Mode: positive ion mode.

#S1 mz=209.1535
209.153  1.00 (precursor)
149.060  0.80
177.054  0.65
133.101  0.58 (C10H13+ (C3H8O2 lost))
121.065  0.54 (C8H9O+ (C5H12O lost))
71.049  0.46 (C4H7O+)
125.060  0.40 (C7H9O2+ (C6H12 lost))
151.112  0.40 (C10H15O+ (C3H6O lost))
107.085  0.39 (C8H11+)
139.112  0.34 (C9H15O+ (C4H6O lost))
123.080  0.30 (C8H11O+ (C5H10O lost))
191.143  0.29 (C13H19O+ (H2O lost))
93.070  0.29 (C7H9+)
153.091  0.29 (C9H13O2+ (C4H8 lost))
81.070  0.28 (C6H9+)
99.044  0.28 (C5H7O2+)
55.018  0.28 (C3H3O+)
106.041  0.28 (C7H6O+•)
137.096  0.27 (C9H13O+ (C4H8O lost))
121.101  0.26
135.080  0.24 (C9H11O+ (C4H10O lost))
109.065  0.24 (C7H9O+)
149.096  0.22 (C10H13O+ (C3H8O lost))
173.132  0.21 (C13H17+ (2 H2O lost))
191.070  0.21
181.086  0.20
149.132  0.20 (C11H17+ (C2H4O2 lost))
123.117  0.20 (C9H15+ (C4H6O2 lost))
Identity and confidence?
Ion C13H21O2+, likely [M+H]+ of C13H20O2; structure open. Confidence 0.92. tR 244 s.

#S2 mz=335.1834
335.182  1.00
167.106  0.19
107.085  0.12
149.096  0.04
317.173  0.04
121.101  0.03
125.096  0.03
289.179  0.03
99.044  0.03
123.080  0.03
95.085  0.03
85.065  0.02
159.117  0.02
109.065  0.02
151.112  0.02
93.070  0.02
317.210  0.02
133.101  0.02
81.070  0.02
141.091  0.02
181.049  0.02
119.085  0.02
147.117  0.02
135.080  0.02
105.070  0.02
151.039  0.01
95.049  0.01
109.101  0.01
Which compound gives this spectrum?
Mass differences fit H2O to 317.173, CH2O2 to 289.179. Small ions: 167.106 C10H15O2+, 159.117 C12H15+, 151.112 C10H15O+, 149.096 C10H13O+, 147.117 C11H15+, 141.091 C8H13O2+, 135.080 C9H11O+, 133.101 C10H13+, 123.080 C8H11O+, 119.085 C9H11+, 109.101 C8H13+, 109.065 C7H9O+, 107.085 C8H11+, 105.070 C8H9+, 99.044 C5H7O2+, 95.085 C7H11+, 95.049 C6H7O+, 93.070 C7H9+, 85.065 C5H9O+, 81.070 C6H9+. No confident formula. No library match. tR 240 s.

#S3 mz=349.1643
99.044  1.00 (C5H7O2+)
333.205  0.85
153.091  0.66 (C9H13O2+)
109.065  0.51 (C7H9O+)
183.101  0.44 (C10H15O3+)
293.172  0.44
101.060  0.35 (C5H9O2+)
195.101  0.34 (C11H15O3+)
123.080  0.32 (C8H11O+)
107.085  0.31 (C8H11+)
165.091  0.30 (C10H13O2+)
93.070  0.30 (C7H9+)
125.096  0.30
167.106  0.29 (C10H15O2+)
127.075  0.27 (C7H11O2+)
149.096  0.27 (C10H13O+)
135.080  0.26 (C9H11O+)
315.195  0.26
333.167  0.25
95.085  0.25 (C7H11+)
111.080  0.25 (C7H11O+)
319.150  0.24
85.065  0.23 (C5H9O+)
145.101  0.23 (C11H13+)
193.122  0.22 (C12H17O2+)
205.122  0.22 (C13H17O2+)
251.125  0.21
95.049  0.21 (C6H7O+)
What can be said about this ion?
Ion C19H25O6+, likely [M+H]+ of C19H24O6; structure open. Confidence 0.85. tR 241 s.
Structure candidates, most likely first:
  0.17 Artesunate, CC1CCC2C(C)C(OC(=O)CCC(=O)O)OC3OC4(C)CCC1C32OO4 as [M+H-2H2O]+
  0.06 C=C(C)C1CC=C2C(=O)OC(CC3(C)CC(=O)C(CC(=O)C1)O3)C2O as [M+H]+
  0.04 Trichothecinol A, CC=CC(=O)OC1C(O)C2OC3C=C(C)C(=O)CC3(C)C1(C)C21CO1 as [M+H]+
  0.03 CC=CC1(O)OC2CC3(C)OC(=CC3=O)C(C)CC3OC(=O)C1(C)C32 as [M+H]+
  0.70 not listed

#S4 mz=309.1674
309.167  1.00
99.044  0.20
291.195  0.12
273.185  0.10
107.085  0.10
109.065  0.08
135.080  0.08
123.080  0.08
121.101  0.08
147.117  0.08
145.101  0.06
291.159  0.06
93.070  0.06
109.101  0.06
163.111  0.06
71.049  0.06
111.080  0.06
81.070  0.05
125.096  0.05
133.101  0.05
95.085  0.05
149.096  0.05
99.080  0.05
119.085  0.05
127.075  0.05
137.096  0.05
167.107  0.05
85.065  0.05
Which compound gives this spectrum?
Small ions: 167.107 C10H15O2+, 163.111 C11H15O+, 147.117 C11H15+, 145.101 C11H13+, 137.096 C9H13O+, 133.101 C10H13+, 127.075 C7H11O2+, 123.080 C8H11O+, 119.085 C9H11+, 111.080 C7H11O+, 109.101 C8H13+, 109.065 C7H9O+, 107.085 C8H11+, 99.080 C6H11O+, 99.044 C5H7O2+, 95.085 C7H11+, 93.070 C7H9+, 85.065 C5H9O+, 81.070 C6H9+, 71.049 C4H7O+. No confident formula. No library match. tR 239 s.

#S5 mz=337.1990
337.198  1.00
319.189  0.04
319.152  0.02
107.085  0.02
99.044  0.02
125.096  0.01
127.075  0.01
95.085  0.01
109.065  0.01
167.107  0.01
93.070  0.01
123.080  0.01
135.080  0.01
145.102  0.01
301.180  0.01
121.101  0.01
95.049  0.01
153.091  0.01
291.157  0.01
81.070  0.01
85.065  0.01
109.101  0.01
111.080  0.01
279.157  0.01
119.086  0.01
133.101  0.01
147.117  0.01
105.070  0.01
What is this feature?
Mass differences fit H2O to 319.189, C2H6O to 291.157. Small ions: 167.107 C10H15O2+, 147.117 C11H15+, 135.080 C9H11O+, 133.101 C10H13+, 127.075 C7H11O2+, 123.080 C8H11O+, 119.086 C9H11+, 111.080 C7H11O+, 109.101 C8H13+, 109.065 C7H9O+, 107.085 C8H11+, 105.070 C8H9+, 99.044 C5H7O2+, 95.085 C7H11+, 95.049 C6H7O+, 93.070 C7H9+, 85.065 C5H9O+, 81.070 C6H9+. No confident formula. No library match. tR 237 s.

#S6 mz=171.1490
171.149  1.00 (precursor)
89.071  0.60 (C3H9N2O+ (C6H10 lost))
148.018  0.44
72.044  0.34 (C3H6NO+ (C6H13N lost))
148.977  0.22
130.050  0.20
97.008  0.19
130.008  0.16
120.023  0.12
107.085  0.11 (C8H11+ (CH8N2O lost))
84.044  0.10 (C4H6NO+ (C5H13N lost))
83.085  0.10 (C6H11+ (C3H8N2O lost))
153.091  0.10
93.070  0.08 (C7H9+ (C2H10N2O lost))
125.096  0.08
111.080  0.07 (C7H11O+ (C2H8N2 lost))
135.080  0.06
69.070  0.05 (C5H9+)
130.966  0.05
139.039  0.05
79.054  0.05 (C6H7+ (C3H12N2O lost))
111.044  0.04
55.054  0.04 (C4H7+)
95.049  0.04
125.961  0.04
143.085  0.04
109.101  0.03 (C8H13+ (CH6N2O lost))
109.065  0.03
What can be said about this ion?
Ion C9H19N2O+, likely [M+H]+ of C9H18N2O; structure open. Confidence 0.83. tR 231 s.

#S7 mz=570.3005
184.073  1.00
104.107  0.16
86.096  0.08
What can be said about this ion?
Small ions: 104.107 C5H14NO+, 86.096 C5H12N+. No confident formula. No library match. tR 238 s.

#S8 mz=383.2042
383.203  1.00 (precursor)
123.042  0.52 (C5H8NaO2+)
251.125  0.51 (C12H20NaO4+)
167.068  0.14 (C7H12NaO3+)
99.044  0.12 (C5H7O2+)
365.193  0.10 (C18H30NaO6+ (H2O lost))
293.135  0.09 (C14H22NaO5+ (C4H10O2 lost))
267.120  0.09 (C12H20NaO5+)
215.127  0.08 (C11H19O4+)
265.140  0.08 (C13H22NaO4+)
209.115  0.07 (C10H18NaO3+)
195.100  0.07
80.023  0.06
225.110  0.06 (C10H18NaO4+)
311.146  0.05 (C14H24NaO6+ (C4H8O lost))
181.050  0.05 (C9H9O4+)
95.085  0.05 (C7H11+)
165.090  0.05 (C10H13O2+)
249.147  0.05 (C13H22NaO3+)
111.080  0.04 (C7H11O+)
123.080  0.04 (C8H11O+)
107.085  0.04 (C8H11+)
101.060  0.04 (C5H9O2+)
81.070  0.04 (C6H9+)
93.070  0.04 (C7H9+)
135.081  0.04 (C9H11O+)
109.065  0.04 (C7H9O+)
95.049  0.04 (C6H7O+)
Identity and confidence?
Ion formula probably C18H32NaO7+. Confidence 0.56. tR 239 s.

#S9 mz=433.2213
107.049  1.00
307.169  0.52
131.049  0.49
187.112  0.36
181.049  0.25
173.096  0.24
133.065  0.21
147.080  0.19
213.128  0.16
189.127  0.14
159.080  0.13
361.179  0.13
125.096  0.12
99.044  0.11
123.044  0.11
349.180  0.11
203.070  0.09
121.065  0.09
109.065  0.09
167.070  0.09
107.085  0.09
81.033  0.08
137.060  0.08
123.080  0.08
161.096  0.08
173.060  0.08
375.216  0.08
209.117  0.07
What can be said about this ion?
Formula candidates: C24H33O7+, score 0.89. Top candidate: [M+H]+ of C24H32O7. Assuming C24H33O7+: main product ions: 375.216 C22H31O5+, 361.179 C24H25O3+, 349.180 C23H25O3+, 307.169 C21H23O2+, 213.128 C15H17O+, 209.117 C12H17O3+, 203.070 C12H11O3+, 189.127 C13H17O+, 187.112 C13H15O+, 181.049 C9H9O4+, 173.096 C12H13O+, 173.060 C11H9O2+, 167.070 C9H11O3+, 161.096 C11H13O+, 159.080 C11H11O+, 147.080 C10H11O+, 137.060 C8H9O2+, 133.065 C9H9O+, 131.049 C9H7O+, 123.080 C8H11O+, 123.044 C7H7O2+, 121.065 C8H9O+, 109.065 C7H9O+, 107.085 C8H11+, 107.049 C7H7O+, 99.044 C5H7O2+, 81.033 C5H5O+. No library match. tR 243 s.

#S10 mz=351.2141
351.214  1.00 (precursor)
333.204  0.04 (C18H30NaO4+ (H2O lost))
293.172  0.04 (C15H26NaO4+ (C3H6O lost))
251.125  0.02 (C12H20NaO4+)
99.044  0.02 (C5H7O2+)
263.162  0.02 (C14H24NaO3+ (C4H8O2 lost))
109.065  0.01 (C7H9O+)
333.167  0.01
195.101  0.01 (C11H15O3+)
153.091  0.01 (C9H13O2+)
149.096  0.01 (C10H13O+)
183.102  0.01 (C10H15O3+)
125.096  0.01
93.070  0.01 (C7H9+)
167.106  0.01 (C10H15O2+)
315.195  0.01
107.085  0.01 (C8H11+)
101.060  0.01 (C5H9O2+)
123.080  0.01 (C8H11O+)
111.080  0.01 (C7H11O+)
165.091  0.01 (C10H13O2+)
181.122  0.01 (C11H17O2+)
135.080  0.01 (C9H11O+)
121.101  0.01
145.101  0.01 (C11H13+)
95.085  0.01 (C7H11+)
127.075  0.01 (C7H11O2+)
147.117  0.01 (C11H15+)
Best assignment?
Ion C18H32NaO5+, likely [M+Na]+ of C18H32O5; structure open. A better scan would help confirm this. Confidence 0.89. tR 237 s.
Structure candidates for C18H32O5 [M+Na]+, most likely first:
  0.11 12-(5-ethyloxolan-2-yl)-7,12-dihydroxydodec-9-enoic acid, CCC1CCC(C(O)CC=CCC(O)CCCCCC(=O)O)O1
  0.04 CCC(O)C1CC(O)C(CC=CCCCCCCCC(=O)O)O1
  0.85 not listed

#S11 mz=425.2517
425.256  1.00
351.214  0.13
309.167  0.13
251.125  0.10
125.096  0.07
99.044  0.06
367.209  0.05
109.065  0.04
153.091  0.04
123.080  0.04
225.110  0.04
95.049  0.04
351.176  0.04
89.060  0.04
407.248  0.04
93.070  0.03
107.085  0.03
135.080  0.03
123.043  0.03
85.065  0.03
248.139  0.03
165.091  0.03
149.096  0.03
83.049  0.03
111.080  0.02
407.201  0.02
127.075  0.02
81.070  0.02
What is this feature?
Small ions: 149.096 C10H13O+, 135.080 C9H11O+, 127.075 C7H11O2+, 123.080 C8H11O+, 111.080 C7H11O+, 109.065 C7H9O+, 107.085 C8H11+, 99.044 C5H7O2+, 95.049 C6H7O+, 93.070 C7H9+, 89.060 C4H9O2+, 85.065 C5H9O+, 83.049 C5H7O+, 81.070 C6H9+. No confident formula. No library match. tR 233 s.

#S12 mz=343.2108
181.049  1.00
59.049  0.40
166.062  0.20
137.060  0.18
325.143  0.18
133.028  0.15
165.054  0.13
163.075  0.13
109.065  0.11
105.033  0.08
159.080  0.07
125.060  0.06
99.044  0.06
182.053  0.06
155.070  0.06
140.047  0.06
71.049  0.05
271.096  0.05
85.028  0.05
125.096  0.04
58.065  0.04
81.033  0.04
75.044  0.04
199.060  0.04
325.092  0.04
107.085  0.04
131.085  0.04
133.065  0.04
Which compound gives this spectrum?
Likely metal adduct ion. Confidence 0.51. tR 244 s.

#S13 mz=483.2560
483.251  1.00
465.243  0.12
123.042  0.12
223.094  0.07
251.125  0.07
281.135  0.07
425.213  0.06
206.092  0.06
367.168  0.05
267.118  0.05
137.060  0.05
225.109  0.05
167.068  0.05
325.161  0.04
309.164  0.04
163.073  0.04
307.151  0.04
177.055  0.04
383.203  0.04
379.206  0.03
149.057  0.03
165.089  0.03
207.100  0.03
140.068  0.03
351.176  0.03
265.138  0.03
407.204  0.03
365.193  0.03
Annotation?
Small ions: 137.060 C8H9O2+. No confident formula. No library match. tR 231 s.

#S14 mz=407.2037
407.201  1.00 (precursor)
251.125  0.46 (C12H20NaO4+)
389.193  0.09 (C20H30NaO6+ (H2O lost))
293.135  0.07 (C14H22NaO5+)
233.114  0.04 (C12H18NaO3+)
252.128  0.04
59.049  0.03 (C3H7O+)
265.141  0.02 (C13H22NaO4+)
167.068  0.02 (C7H12NaO3+)
309.166  0.02
291.156  0.02
207.099  0.01
99.044  0.01
What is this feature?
Ion formula probably C20H32NaO7+. A better scan would help confirm this. Confidence 0.79. tR 243 s.

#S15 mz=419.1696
330.109  1.00 (C18H18O6+•)
315.086  0.55 (C17H15O6+)
167.070  0.46 (C9H11O3+)
331.113  0.16
383.149  0.14 (C22H23O6+ (2 H2O lost))
217.086  0.13 (C13H13O3+)
205.086  0.12 (C12H13O3+)
247.096  0.11 (C14H15O4+)
343.117  0.10 (C19H19O6+ (C3H8O2 lost))
351.122  0.09 (C21H19O5+ (CH8O3 lost))
316.090  0.07
107.049  0.07 (C7H7O+)
401.159  0.06 (C22H25O7+ (H2O lost))
173.060  0.06 (C11H9O2+)
369.133  0.05 (C21H21O6+ (CH6O2 lost))
291.101  0.04 (C19H15O3+)
323.127  0.04 (C20H19O4+ (C2H8O4 lost))
187.075  0.04 (C12H11O2+)
159.080  0.04 (C11H11O+)
168.074  0.04
339.122  0.04
181.049  0.03
352.128  0.03
263.107  0.03
401.227  0.03
307.096  0.03
Identity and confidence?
Likely syringaresinol, COc1cc(C2OCC3C(c4cc(OC)c(O)c(OC)c4)OCC23)cc(OC)c1O or a close isomer (C22H26O8, [M+H]+). Confidence 0.80. tR 243 s.
Structure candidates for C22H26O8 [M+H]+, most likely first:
  0.34 syringaresinol, COc1cc(C2OCC3C(c4cc(OC)c(O)c(OC)c4)OCC23)cc(OC)c1O
  0.66 not listed

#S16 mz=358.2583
102.091  1.00 (C5H12NO+)
358.259  0.79 (precursor)
277.143  0.32
99.044  0.24 (C5H7O2+)
57.034  0.20 (C3H5O+)
263.128  0.19
123.117  0.18 (C9H15+)
137.060  0.16 (C8H9O2+)
167.107  0.16 (C10H15O2+)
111.080  0.14 (C7H11O+)
95.085  0.14 (C7H11+)
175.096  0.14 (C8H15O4+)
341.138  0.13
107.085  0.13 (C8H11+)
83.085  0.13 (C6H11+)
81.070  0.13 (C6H9+)
161.059  0.12 (C10H9O2+)
71.049  0.12 (C4H7O+)
101.060  0.12 (C5H9O2+)
109.065  0.12 (C7H9O+)
323.185  0.11
59.049  0.11 (C3H7O+)
181.122  0.11 (C11H17O2+)
213.111  0.10 (C11H17O4+)
153.091  0.10 (C9H13O2+)
111.044  0.10 (C6H7O2+)
181.049  0.10 (C9H9O4+)
149.096  0.10 (C10H13O+)
Identity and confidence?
Ion formula probably C19H36NO5+. Confidence 0.61. tR 232 s.
Structure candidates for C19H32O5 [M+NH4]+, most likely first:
  0.13 CCC1C=CC(=O)OC1CC(O)C(C)C(OC)C(C)CC1OC1C
  0.87 not listed

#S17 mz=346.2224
125.096  1.00
143.107  0.82 (C8H15O2+)
107.085  0.71 (C8H11+)
59.049  0.54 (C3H7O+)
99.044  0.50 (C5H7O2+)
127.075  0.48 (C7H11O2+)
293.211  0.45
275.200  0.43
71.049  0.39 (C4H7O+)
95.085  0.29 (C7H11+)
311.221  0.28
97.101  0.28 (C7H13+)
153.091  0.28 (C9H13O2+)
125.060  0.27 (C7H9O2+)
123.080  0.27 (C8H11O+)
211.132  0.27 (C12H19O3+)
259.133  0.25
109.065  0.24 (C7H9O+)
83.086  0.24 (C6H11+)
311.185  0.24 (C17H27O5+ (H2O + NH3 lost))
81.070  0.23 (C6H9+)
85.065  0.23 (C5H9O+)
93.070  0.22 (C7H9+)
83.049  0.21 (C5H7O+)
105.070  0.20 (C8H9+)
99.080  0.19 (C6H11O+)
135.081  0.19 (C9H11O+)
133.101  0.19 (C10H13+)
What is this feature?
Ion C17H32NO6+, likely [M+NH4]+ of C17H28O6; structure open. Confidence 0.85. tR 230 s.

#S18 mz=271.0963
271.096  1.00 (precursor)
211.075  0.44 (C14H11O2+ (C2H4O2 lost))
183.080  0.39 (C13H11O+ (C3H4O3 lost))
165.070  0.29 (C13H9+)
221.059  0.15 (C15H9O2+ (CH6O2 lost))
193.064  0.13 (C14H9O+ (C2H6O3 lost))
119.049  0.11 (C8H7O+)
239.070  0.09 (C15H11O3+ (CH4O lost))
153.069  0.09 (C12H9+)
155.085  0.08 (C12H11+)
91.054  0.08 (C7H7+)
212.081  0.07
181.065  0.06 (C13H9O+ (C3H6O3 lost))
243.101  0.06 (C15H15O3+ (CO lost))
133.101  0.06
242.093  0.06 (C15H14O3+•)
137.060  0.05 (C8H9O2+)
111.044  0.05 (C6H7O2+)
228.078  0.04 (C14H12O3+•)
81.070  0.04 (C6H9+)
109.101  0.04
207.044  0.04
121.065  0.04 (C8H9O+)
95.085  0.04
149.059  0.03 (C9H9O2+)
95.049  0.03 (C6H7O+)
225.091  0.03 (C15H13O2+ (CH2O2 lost))
107.085  0.03 (C8H11+)
Identity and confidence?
[M+H]+ of C16H14O4; a weak lead is COc1cc(C=Cc2ccc(O)c(C=O)c2)ccc1O or something close to it. Confidence 0.51. tR 239 s.
Structure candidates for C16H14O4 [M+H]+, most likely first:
  0.12 COc1cc(C=Cc2ccc(O)c(C=O)c2)ccc1O
  0.05 COc1cc(C=Cc2ccc(O)cc2)cc(C=O)c1O (in silico)
  0.83 not listed

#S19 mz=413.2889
125.096  1.00
123.043  0.32 (C7H7O2+)
127.112  0.32 (C8H15O+)
123.080  0.29 (C8H11O+)
99.044  0.29 (C5H7O2+)
85.065  0.29 (C5H9O+)
107.085  0.27 (C8H11+)
155.106  0.26 (C9H15O2+)
359.258  0.24 (C23H35O3+ (3 H2O lost))
377.271  0.23
177.054  0.22 (C10H9O3+)
71.049  0.19 (C4H7O+)
127.075  0.19 (C7H11O2+)
99.080  0.18 (C6H11O+)
261.112  0.17
165.127  0.16 (C11H17O+)
93.070  0.16 (C7H9+)
109.065  0.16 (C7H9O+)
121.101  0.16
165.091  0.16 (C10H13O2+)
95.085  0.16 (C7H11+)
135.080  0.16 (C9H11O+)
209.153  0.16 (C13H21O2+)
163.111  0.15 (C11H15O+)
149.096  0.15 (C10H13O+)
109.101  0.15 (C8H13+)
69.034  0.15 (C4H5O+)
81.070  0.15 (C6H9+)
Best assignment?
Ion formula probably C23H41O6+. Confidence 0.64. tR 231 s.

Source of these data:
Source given for the study: built environment
Mass spectrometer: Q Exactive
Study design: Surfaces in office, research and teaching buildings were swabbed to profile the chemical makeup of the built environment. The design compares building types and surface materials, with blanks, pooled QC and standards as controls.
Run details: surface location: couch; setting: office building; extract: 50% ethanol; method: C18 positive ESI Q Exactive Plus; material: plastic surface swab
Study: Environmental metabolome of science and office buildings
